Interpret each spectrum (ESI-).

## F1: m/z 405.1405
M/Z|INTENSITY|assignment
59.0138|0.682|C2H3O2-
71.0137|0.338|C3H3O2-
85.0295|0.081|C4H5O2-
87.0086|0.053|C3H3O3-
89.0243|0.439|C3H5O3-
101.0244|0.241|C4H5O3-
113.0242|0.176|C5H5O3-
119.0349|0.204|C4H7O4-
177.0193|1.000|C9H5O4-
179.0561|0.137|C6H11O6-
192.0430|0.446|C10H8O4-•
207.0661|0.119|C11H11O4- (C6H14O7 lost)
210.0539|0.088|
225.0769|0.086|C11H13O5- (C6H12O6 lost)
387.1298|0.203|C17H23O10- (H2O lost)
-> [M-H]- of C17H26O11; a weak lead is COc1cc(C(O)C(O)COC2OC(CO)C(O)C(O)C2O)cc(OC)c1O or something close to it. CE 27.5.
Candidates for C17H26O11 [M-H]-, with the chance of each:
0.16 COc1cc(C(O)C(O)COC2OC(CO)C(O)C(O)C2O)cc(OC)c1O
0.84 other

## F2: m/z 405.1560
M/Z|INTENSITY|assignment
149.0243|0.288|C8H5O3-
150.0322|0.824|C8H6O3-•
164.0479|0.143|C9H8O3-•
165.0557|1.000|C9H9O3-
179.0350|0.068|C9H7O4-
180.0429|0.088|
194.0591|0.125|C10H10O4-•
195.0665|0.537|C10H11O4-
209.0818|0.148|C11H13O4- (C10H12O4 lost)
357.1346|0.287|C20H21O6- (CH4O2 lost)
-> Tentatively COc1cc(C(O)C(CO)Oc2c(OC)cc(C=CCO)cc2OC)ccc1O (C21H26O8, [M-H]-). CE 27.5.
Candidates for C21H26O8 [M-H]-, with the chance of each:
0.64 COc1cc(C(O)C(CO)Oc2c(OC)cc(C=CCO)cc2OC)ccc1O
0.03 COC(=O)CCc1ccc(OC(CO)C(O)c2ccc(O)c(OC)c2)c(OC)c1
0.33 other

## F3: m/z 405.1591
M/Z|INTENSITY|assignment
61.9883|0.059|
79.9574|0.199|
80.9651|0.214|HO3S-
96.9601|0.413|HO4S-
167.0019|0.877|C4H7O5S-
237.1489|0.113|C14H21O3- (C4H8O5S lost)
289.1811|0.305|
387.1486|0.111|C18H27O7S- (H2O lost)
405.1588|1.000|C18H29O8S- precursor
-> Ion formula probably C18H29O8S-. CE 27.5.

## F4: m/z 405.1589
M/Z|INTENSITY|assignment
59.0137|0.029|C2H3O2-
61.9884|0.095|
79.9574|0.215|
80.9651|0.181|HO3S-
96.9600|0.554|HO4S-
167.0020|0.267|C4H7O5S-
201.1136|0.062|C10H17O4-
207.0324|0.026|C7H11O5S- (C11H18O3 lost)
237.1493|0.102|C14H21O3- (C4H8O5S lost)
281.0702|0.190|C10H17O7S- (C8H12O lost)
289.1812|0.224|
307.1880|0.020|
387.1486|0.066|C18H27O7S- (H2O lost)
405.1587|1.000|C18H29O8S- precursor
-> Ion formula probably C18H29O8S-. CE 27.5.

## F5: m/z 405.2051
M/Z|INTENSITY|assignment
78.9590|0.269|O3P-
96.9696|0.052|H2O4P-
152.9958|1.000|C3H6O5P-
171.0066|0.042|C3H8O6P-
405.2035|0.182|C19H34O7P- precursor
-> A weak lead: LPA 16:2, C19H35O7P, [M-H]-. CE 27.5.

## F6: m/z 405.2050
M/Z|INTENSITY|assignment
78.9591|0.419|O3P-
96.9695|0.043|H2O4P-
152.9959|1.000|C3H6O5P-
251.2023|0.033|
405.2041|0.323|C19H34O7P- precursor
-> A weak lead: LPA 16:2, C19H35O7P, [M-H]-. CE 27.5.

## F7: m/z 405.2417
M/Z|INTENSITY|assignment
152.9958|0.139|C3H6O5P-
269.2488|1.000|C17H33O2- (C3H5O4P lost)
405.2413|0.298|C20H38O6P- precursor
-> C20H38O6P-; most likely C20H39O6P as [M-H]-. No structure assigned. Class: Glycerophospholipids. CE 27.5.
Candidates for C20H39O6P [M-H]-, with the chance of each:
0.20 CCCCCCCCCCCCCCCCC(=O)OCC1COP(=O)(O)O1
0.80 other

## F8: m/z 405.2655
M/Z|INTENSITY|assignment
59.0138|0.015|C2H3O2-
96.9601|0.188|
105.9735|0.008|
135.0821|0.008|C9H11O-
157.1256|0.008|
195.1396|0.009|C12H19O2-
206.8430|0.007|
213.1497|0.135|C12H21O3- (C12H16O2 lost)
214.9856|0.009|
239.1653|0.063|C14H23O3- (C10H14O2 lost)
315.2691|0.038|C22H35O- (C2H2O4 lost)
325.2550|0.044|C23H33O- (CH4O4 lost)
333.2799|0.010|C22H37O2- (C2O3 lost)
341.2494|0.019|C23H33O2- (CH2O2 + H2O lost)
343.2646|0.057|C23H35O2- (CH2O3 lost)
351.2357|0.011|
359.2596|0.032|C23H35O3- (CH2O2 lost)
361.2749|0.010|C23H37O3- (CO2 lost)
369.2448|0.031|C24H33O3- (2 H2O lost)
387.2525|0.055|
405.2665|1.000|C24H37O5- precursor
-> The ion is C24H37O5-. Class: Steroids and steroid derivatives. CE 27.5.

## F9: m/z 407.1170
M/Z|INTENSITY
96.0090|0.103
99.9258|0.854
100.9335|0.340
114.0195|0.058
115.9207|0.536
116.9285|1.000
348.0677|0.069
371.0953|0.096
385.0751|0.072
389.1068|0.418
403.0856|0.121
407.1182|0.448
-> Neutral losses: H2O to 389.1068. Fragments with one fitting formula: 114.0195 C4H4NO3-, 96.0090 C4H2NO2-. Formula: undetermined. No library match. CE 27.5.

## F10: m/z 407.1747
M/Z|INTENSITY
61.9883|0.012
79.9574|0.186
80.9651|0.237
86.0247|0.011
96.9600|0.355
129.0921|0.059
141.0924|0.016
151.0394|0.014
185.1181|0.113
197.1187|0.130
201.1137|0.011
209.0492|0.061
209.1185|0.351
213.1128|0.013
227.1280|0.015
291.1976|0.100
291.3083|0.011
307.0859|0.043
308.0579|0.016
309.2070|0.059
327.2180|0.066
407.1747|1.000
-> Neutral losses: SO3 to 327.2180. Fragments with one fitting formula: 129.0921 C7H13O2-. Ranked ion formulas (unconfirmed): C18H31O8S- 0.47. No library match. CE 27.5.

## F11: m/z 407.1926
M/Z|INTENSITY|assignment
59.0138|1.000|C2H3O2-
-> Ion formula probably C18H31O10-. CE 27.5.

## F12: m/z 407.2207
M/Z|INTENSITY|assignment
78.9590|0.399|O3P-
96.9696|0.045|H2O4P-
152.9958|1.000|C3H6O5P-
253.2171|0.039|
407.2208|0.365|C19H36O7P- precursor
-> A weak lead: LPA 16:1, C19H37O7P, [M-H]-. CE 27.5.

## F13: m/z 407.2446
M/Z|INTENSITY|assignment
59.0138|1.000|C2H3O2-
277.2187|0.050|C18H29O2- (C5H6O4 lost)
-> Ion formula probably C23H35O6-. CE 27.5.

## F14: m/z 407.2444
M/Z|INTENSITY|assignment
59.0138|0.416|C2H3O2-
61.9884|0.115|
96.9600|0.152|
108.0217|0.063|C6H4O2-•
121.0295|0.071|C7H5O2-
122.0368|0.021|
123.0451|0.233|C7H7O2-
167.0350|0.053|C8H7O4-
192.1169|0.032|
278.1526|0.603|C16H22O4-•
294.1829|0.025|
347.2227|0.024|
407.2450|1.000|C23H35O6- precursor
-> Ion formula probably C23H35O6-. CE 27.5.

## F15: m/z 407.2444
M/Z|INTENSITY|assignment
59.0138|0.347|C2H3O2-
61.9882|0.066|
96.9600|0.117|
108.0217|0.053|
121.0295|0.027|C7H5O2-
123.0455|0.169|C7H7O2-
167.0347|0.026|C8H7O4-
192.1156|0.085|C12H16O2-•
236.1057|0.019|
278.1525|0.557|C16H22O4-•
294.1839|0.023|
338.1761|0.022|
407.2442|1.000|C23H35O6- precursor
-> Ion formula probably C23H35O6-. CE 27.5.

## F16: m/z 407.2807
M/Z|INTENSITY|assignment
129.0558|0.052|C6H9O3-
277.2175|1.000|C18H29O2- (C6H10O3 lost)
407.2792|0.068|C24H39O5- precursor
-> C24H39O5-; most likely C24H40O5 as [M-H]-. No structure assigned. CE 27.5.

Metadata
Source given for the study: Coptis chinensis
Acquired on: Q Exactive
Data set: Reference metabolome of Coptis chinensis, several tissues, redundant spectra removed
